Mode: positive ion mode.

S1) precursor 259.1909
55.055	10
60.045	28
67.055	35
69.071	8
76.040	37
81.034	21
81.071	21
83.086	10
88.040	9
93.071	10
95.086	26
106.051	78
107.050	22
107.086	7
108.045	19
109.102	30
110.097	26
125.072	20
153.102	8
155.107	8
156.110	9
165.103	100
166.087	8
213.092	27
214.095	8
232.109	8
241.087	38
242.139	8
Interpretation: Ion formula probably C14H27O4+. Much of the strong signal is not assigned to this ion. RT = 12.5 min

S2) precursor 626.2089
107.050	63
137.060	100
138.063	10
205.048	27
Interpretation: Ion formula probably C28H36NO15+. Estimated probability 0.86. RT = 12.5 min.
Assigned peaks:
- 107.050 C7H7O+
- 137.060 C8H9O2+

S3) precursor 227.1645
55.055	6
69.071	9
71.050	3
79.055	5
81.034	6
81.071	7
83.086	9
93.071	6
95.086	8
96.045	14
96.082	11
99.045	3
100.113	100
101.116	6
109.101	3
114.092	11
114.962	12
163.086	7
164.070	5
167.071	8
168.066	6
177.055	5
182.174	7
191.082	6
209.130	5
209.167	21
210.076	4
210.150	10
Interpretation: Ion formula probably C13H23O3+. This spectrum alone may not be enough to confirm it. Much of the strong signal is not assigned to this ion. RT = 12.5 min

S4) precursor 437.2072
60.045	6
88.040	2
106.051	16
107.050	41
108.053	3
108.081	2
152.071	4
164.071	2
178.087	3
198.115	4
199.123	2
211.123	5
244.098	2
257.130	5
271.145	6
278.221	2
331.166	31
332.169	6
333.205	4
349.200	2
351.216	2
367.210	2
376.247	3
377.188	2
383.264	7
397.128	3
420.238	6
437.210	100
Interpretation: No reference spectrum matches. No formula scored well. Low-mass fragments fit 108.081 C7H10N+, 107.050 C7H7O+, 106.051 C3H8NO3+, 88.040 C3H6NO2+. RT = 12.6 min

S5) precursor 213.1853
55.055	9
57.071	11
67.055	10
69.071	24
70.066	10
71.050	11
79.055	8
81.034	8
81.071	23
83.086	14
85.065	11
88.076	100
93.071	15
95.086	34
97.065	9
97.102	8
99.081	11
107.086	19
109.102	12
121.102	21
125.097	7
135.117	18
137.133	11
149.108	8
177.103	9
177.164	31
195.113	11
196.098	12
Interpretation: Likely formula C13H24O2 ([M+H]+, ion C13H25O2+). Estimated probability 0.88. RT = 12.5 min.
Assigned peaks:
- 55.055 C4H7+
- 57.071 C4H9+
- 67.055 C5H7+
- 69.071 C5H9+
- 71.050 C4H7O+
- 79.055 C6H7+
- 81.034 C5H5O+
- 81.071 C6H9+
- 83.086 C6H11+
- 85.065 C5H9O+
- 93.071 C7H9+
- 95.086 C7H11+
- 97.065 C6H9O+
- 97.102 C7H13+
- 99.081 C6H11O+
- 107.086 C8H11+
- 109.102 C8H13+
- 125.097 C8H13O+ (loss of C5H12O)
- 135.117 C10H15+ (loss of C3H10O2)
- 137.133 C10H17+ (loss of C3H8O2)
- 177.164 C13H21+ (loss of 2 H2O)

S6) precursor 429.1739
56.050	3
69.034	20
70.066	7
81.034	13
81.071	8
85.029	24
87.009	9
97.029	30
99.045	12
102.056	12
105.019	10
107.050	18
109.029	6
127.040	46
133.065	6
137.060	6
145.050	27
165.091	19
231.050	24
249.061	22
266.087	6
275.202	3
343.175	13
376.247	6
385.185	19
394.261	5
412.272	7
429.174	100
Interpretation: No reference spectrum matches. No formula scored well. Neutral losses: CO2 to 385.185, C3H2O3 to 343.175. Low-mass fragments fit 127.040 C6H7O3+, 109.029 C6H5O2+, 107.050 C7H7O+, 105.019 C3H5O4+, 102.056 C4H8NO2+, 99.045 C5H7O2+, 97.029 C5H5O2+, 87.009 C3H3O3+, 85.029 C4H5O2+, 81.071 C6H9+, 81.034 C5H5O+, 70.066 C4H8N+, 69.034 C4H5O+. RT = 12.6 min

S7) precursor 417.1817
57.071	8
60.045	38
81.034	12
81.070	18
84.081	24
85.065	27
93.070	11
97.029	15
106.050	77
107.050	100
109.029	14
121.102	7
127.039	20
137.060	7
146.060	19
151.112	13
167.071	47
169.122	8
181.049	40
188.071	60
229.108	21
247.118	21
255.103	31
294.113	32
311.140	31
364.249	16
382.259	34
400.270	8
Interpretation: Likely formula C25H24N2O4 ([M+H]+, ion C25H25N2O4+). A better scan would help confirm this. Estimated probability 0.92. RT = 12.5 min.
Assigned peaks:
- 57.071 C4H9+
- 60.045 C2H6NO+
- 81.034 C5H5O+
- 81.070 C6H9+
- 84.081 C5H10N+
- 85.065 C5H9O+
- 93.070 C7H9+
- 97.029 C5H5O2+
- 106.050 C3H8NO3+
- 107.050 C7H7O+
- 109.029 C6H5O2+
- 121.102 C9H13+
- 127.039 C6H7O3+
- 137.060 C8H9O2+
- 146.060 C9H8NO+
- 151.112 C10H15O+
- 167.071 C9H11O3+
- 169.122 C10H17O2+
- 188.071 C11H10NO2+
- 255.103 C16H15O3+
- 311.140 C18H19N2O3+

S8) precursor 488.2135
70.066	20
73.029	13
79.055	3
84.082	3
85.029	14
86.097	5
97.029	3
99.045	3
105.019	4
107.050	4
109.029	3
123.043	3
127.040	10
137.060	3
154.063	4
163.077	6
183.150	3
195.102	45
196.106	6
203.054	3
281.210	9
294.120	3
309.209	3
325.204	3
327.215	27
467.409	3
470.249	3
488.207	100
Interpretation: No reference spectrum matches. No formula scored well. Low-mass fragments fit 137.060 C8H9O2+, 127.040 C6H7O3+, 109.029 C6H5O2+, 99.045 C5H7O2+, 97.029 C5H5O2+, 86.097 C5H12N+, 85.029 C4H5O2+, 84.082 C5H10N+, 73.029 C3H5O2+, 70.066 C4H8N+. RT = 12.5 min

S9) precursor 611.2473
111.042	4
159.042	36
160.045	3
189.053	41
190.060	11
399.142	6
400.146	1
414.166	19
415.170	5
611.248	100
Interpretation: Tentatively COc1cc(CC(CO)C(CO)Cc2cc(OC)c(O)c(OC)c2)ccc1OC(CO)C(O)c1ccc(O)c(CO)c1 or a related isomer (C31H40O11, [M+Na]+). Estimated probability 0.50. RT = 12.6 min.
Assigned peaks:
- 111.042 C4H8NaO2+
- 159.042 C8H8NaO2+
- 189.053 C9H10NaO3+
- 399.142 C20H24NaO7+
- 414.166 C21H27NaO7+•
- 611.248 C31H40NaO11+ (precursor)

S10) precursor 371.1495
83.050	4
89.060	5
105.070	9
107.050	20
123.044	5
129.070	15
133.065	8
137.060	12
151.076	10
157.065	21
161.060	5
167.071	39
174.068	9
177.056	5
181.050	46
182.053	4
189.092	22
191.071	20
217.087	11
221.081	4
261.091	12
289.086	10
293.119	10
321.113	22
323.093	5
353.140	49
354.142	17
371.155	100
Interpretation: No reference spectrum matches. No formula scored well. Neutral losses: H2O to 353.140. Low-mass fragments fit 133.065 C9H9O+, 129.070 C10H9+, 123.044 C7H7O2+, 107.050 C7H7O+, 105.070 C8H9+, 89.060 C4H9O2+, 83.050 C5H7O+. RT = 12.5 min

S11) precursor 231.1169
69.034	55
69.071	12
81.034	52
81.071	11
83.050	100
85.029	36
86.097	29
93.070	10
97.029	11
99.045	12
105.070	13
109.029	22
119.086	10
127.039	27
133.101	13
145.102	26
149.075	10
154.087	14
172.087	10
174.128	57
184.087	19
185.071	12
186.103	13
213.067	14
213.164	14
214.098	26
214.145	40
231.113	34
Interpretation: Likely formula C10H18N2O2S ([M+H]+, ion C10H19N2O2S+). A better scan would help confirm this. Estimated probability 0.83. RT = 12.5 min.
Assigned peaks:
- 69.034 C4H5O+
- 69.071 C5H9+
- 81.034 C5H5O+
- 81.071 C6H9+
- 83.050 C5H7O+
- 85.029 C4H5O2+
- 86.097 C5H12N+
- 93.070 C7H9+
- 97.029 C5H5O2+
- 99.045 C5H7O2+
- 105.070 C8H9+
- 109.029 C6H5O2+
- 119.086 C9H11+
- 133.101 C10H13+ (loss of H6N2O2S)
- 149.075 C5H13N2OS+ (loss of C5H6O)
- 154.087 C8H12NO2+ (loss of C2H7NS)

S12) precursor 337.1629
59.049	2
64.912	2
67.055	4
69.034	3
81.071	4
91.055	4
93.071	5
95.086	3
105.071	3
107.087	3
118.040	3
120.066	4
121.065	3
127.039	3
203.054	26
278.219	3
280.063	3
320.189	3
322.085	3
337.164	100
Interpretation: Likely formula C16H26O6 ([M+Na]+, ion C16H26NaO6+). Estimated probability 0.80. RT = 12.5 min.
Ranked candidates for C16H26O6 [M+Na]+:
- 0.07 Carveol glucoside, C=C(C)C1CC=C(C)C(OC2OC(CO)C(O)C(O)C2O)C1
- 0.05 CC1(C)C2CC=C(COC3OC(CO)C(O)C(O)C3O)C1C2
- 0.03 CC(C)=C1CC=C(COC2OC(CO)C(O)C(O)C2O)CC1
- 0.85 none of these
Assigned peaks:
- 59.049 C3H7O+
- 67.055 C5H7+
- 69.034 C4H5O+
- 81.071 C6H9+
- 91.055 C7H7+
- 93.071 C7H9+
- 95.086 C7H11+
- 105.071 C8H9+
- 107.087 C8H11+
- 121.065 C8H9O+
- 127.039 C6H7O3+
- 203.054 C6H12NaO6+
- 337.164 C16H26NaO6+ (precursor)

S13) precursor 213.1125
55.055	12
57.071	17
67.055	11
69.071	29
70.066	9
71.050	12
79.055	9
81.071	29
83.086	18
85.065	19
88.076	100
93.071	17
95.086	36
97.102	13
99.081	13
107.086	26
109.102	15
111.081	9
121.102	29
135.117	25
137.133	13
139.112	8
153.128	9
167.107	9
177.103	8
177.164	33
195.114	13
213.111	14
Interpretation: Composition C11H17O4+; not identified further. Estimated probability 0.98. RT = 12.5 min.
Assigned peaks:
- 55.055 C4H7+
- 57.071 C4H9+
- 67.055 C5H7+
- 69.071 C5H9+
- 71.050 C4H7O+
- 79.055 C6H7+
- 81.071 C6H9+
- 83.086 C6H11+
- 85.065 C5H9O+
- 93.071 C7H9+
- 95.086 C7H11+
- 97.102 C7H13+
- 99.081 C6H11O+
- 107.086 C8H11+
- 109.102 C8H13+
- 111.081 C7H11O+
- 121.102 C9H13+ (loss of C2H4O4)
- 135.117 C10H15+ (loss of CH2O4)
- 139.112 C9H15O+ (loss of C2H2O3)
- 167.107 C10H15O2+ (loss of CH2O2)
- 213.111 C11H17O4+ (precursor)

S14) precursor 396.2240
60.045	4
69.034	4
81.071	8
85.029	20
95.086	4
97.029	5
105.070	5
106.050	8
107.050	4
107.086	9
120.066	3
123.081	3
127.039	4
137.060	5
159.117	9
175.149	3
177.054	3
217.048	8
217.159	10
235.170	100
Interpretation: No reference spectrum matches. No formula scored well. Low-mass fragments fit 159.117 C12H15+, 107.086 C8H11+, 106.050 C3H8NO3+, 85.029 C4H5O2+, 81.071 C6H9+. RT = 12.5 min

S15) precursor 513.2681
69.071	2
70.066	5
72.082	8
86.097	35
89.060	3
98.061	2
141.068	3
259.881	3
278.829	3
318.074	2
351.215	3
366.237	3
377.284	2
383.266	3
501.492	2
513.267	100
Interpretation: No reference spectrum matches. No formula scored well. Low-mass fragments fit 98.061 C5H8NO+, 89.060 C4H9O2+, 86.097 C5H12N+, 72.082 C4H10N+, 70.066 C4H8N+, 69.071 C5H9+. RT = 12.5 min

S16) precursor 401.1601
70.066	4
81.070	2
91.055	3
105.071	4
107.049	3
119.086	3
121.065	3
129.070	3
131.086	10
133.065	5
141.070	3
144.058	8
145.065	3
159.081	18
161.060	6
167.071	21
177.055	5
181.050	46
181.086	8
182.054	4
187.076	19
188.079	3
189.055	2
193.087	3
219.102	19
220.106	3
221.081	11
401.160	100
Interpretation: Likely formula C22H24O7 ([M+H]+, ion C22H25O7+). Estimated probability 0.81. RT = 12.6 min.
Assigned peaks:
- 81.070 C6H9+
- 91.055 C7H7+
- 105.071 C8H9+
- 107.049 C7H7O+
- 119.086 C9H11+
- 121.065 C8H9O+
- 129.070 C10H9+
- 131.086 C10H11+
- 133.065 C9H9O+
- 141.070 C11H9+
- 144.058 C10H8O+•
- 159.081 C11H11O+
- 161.060 C10H9O2+
- 167.071 C9H11O3+
- 177.055 C10H9O3+
- 181.050 C9H9O4+
- 187.076 C12H11O2+
- 189.055 C11H9O3+
- 193.087 C11H13O3+
- 219.102 C13H15O3+
- 221.081 C12H13O4+
- 401.160 C22H25O7+ (precursor)

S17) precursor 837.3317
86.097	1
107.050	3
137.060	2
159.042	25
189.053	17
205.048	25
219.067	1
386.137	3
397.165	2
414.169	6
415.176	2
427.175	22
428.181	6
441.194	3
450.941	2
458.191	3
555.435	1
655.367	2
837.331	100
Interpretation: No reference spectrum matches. No formula scored well. Low-mass fragments fit 137.060 C8H9O2+, 107.050 C7H7O+, 86.097 C5H12N+. RT = 12.6 min

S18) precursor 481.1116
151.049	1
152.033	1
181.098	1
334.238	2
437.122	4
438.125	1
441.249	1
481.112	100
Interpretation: Composition C20H26KO11+; not identified further. This ion alone may not settle the call. RT = 12.5 min

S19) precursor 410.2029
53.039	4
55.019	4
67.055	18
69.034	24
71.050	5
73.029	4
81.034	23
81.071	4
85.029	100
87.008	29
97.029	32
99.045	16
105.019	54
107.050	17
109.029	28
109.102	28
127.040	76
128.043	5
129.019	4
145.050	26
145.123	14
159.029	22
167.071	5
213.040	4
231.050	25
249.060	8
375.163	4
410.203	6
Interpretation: Likely formula C17H28O10 ([M+NH4]+, ion C17H32NO10+). Estimated probability 0.87. RT = 12.6 min.
Ranked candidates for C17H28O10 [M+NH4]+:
- 0.19 CCCCCCCC(=O)OC1OC(COC(=O)CC(=O)O)C(O)C(O)C1O (in silico)
- 0.81 none of these
Assigned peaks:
- 55.019 C3H3O+
- 67.055 C5H7+
- 69.034 C4H5O+
- 71.050 C4H7O+
- 73.029 C3H5O2+
- 81.034 C5H5O+
- 85.029 C4H5O2+
- 87.008 C3H3O3+
- 97.029 C5H5O2+
- 99.045 C5H7O2+
- 105.019 C3H5O4+
- 107.050 C7H7O+
- 109.029 C6H5O2+
- 109.102 C8H13+
- 127.040 C6H7O3+
- 145.050 C6H9O4+
- 145.123 C8H17O2+
- 159.029 C6H7O5+
- 167.071 C9H11O3+
- 410.203 C17H32NO10+ (precursor)

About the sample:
Source: Cyrtopodium glutiniferum
Mass spectrometer: Q Exactive Plus
Preparation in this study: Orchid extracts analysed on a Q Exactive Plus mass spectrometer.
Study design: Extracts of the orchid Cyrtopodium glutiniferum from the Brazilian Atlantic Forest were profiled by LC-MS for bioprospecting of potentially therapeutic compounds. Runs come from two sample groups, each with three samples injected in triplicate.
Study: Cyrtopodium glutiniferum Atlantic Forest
